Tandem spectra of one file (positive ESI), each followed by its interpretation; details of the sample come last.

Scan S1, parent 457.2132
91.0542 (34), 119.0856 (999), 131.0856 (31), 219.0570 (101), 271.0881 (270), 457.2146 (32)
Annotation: Small ions: 119.0856 C9H11+. Tentative formulas, best first: C26H34O5P+ (100% of fragment height); C16H33N4O11+ (100% of fragment height). RT = 5.0 min

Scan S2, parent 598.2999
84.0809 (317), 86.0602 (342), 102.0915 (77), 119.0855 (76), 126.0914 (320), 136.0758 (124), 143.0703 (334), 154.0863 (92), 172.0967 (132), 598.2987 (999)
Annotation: Best ion formula, uncertain: C33H44NO9+. Estimated probability 0.59. RT = 4.1 min.
Fragment ions: 598.2987 C33H44NO9+ precursor; 172.0967 C8H14NO3+; 154.0863 C8H12NO2+; 143.0703 C7H11O3+; 136.0758 C8H10NO+; 126.0914 C7H12NO+; 119.0855 C9H11+; 102.0915 C5H12NO+; 86.0602 C4H8NO+; 84.0809 C5H10N+

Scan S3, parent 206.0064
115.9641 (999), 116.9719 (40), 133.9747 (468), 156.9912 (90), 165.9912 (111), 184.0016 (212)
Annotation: Reads as inorganic or metal-containing ion. Estimated probability 0.80. RT = 8.8 min

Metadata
Organism: Homo sapiens
Mass spectrometer: Q Exactive
Preparation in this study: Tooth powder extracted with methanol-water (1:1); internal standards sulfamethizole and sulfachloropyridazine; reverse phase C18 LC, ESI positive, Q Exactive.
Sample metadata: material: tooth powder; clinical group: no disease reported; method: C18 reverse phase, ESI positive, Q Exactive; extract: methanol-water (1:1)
Title: phase2 1000 teeth
MassIVE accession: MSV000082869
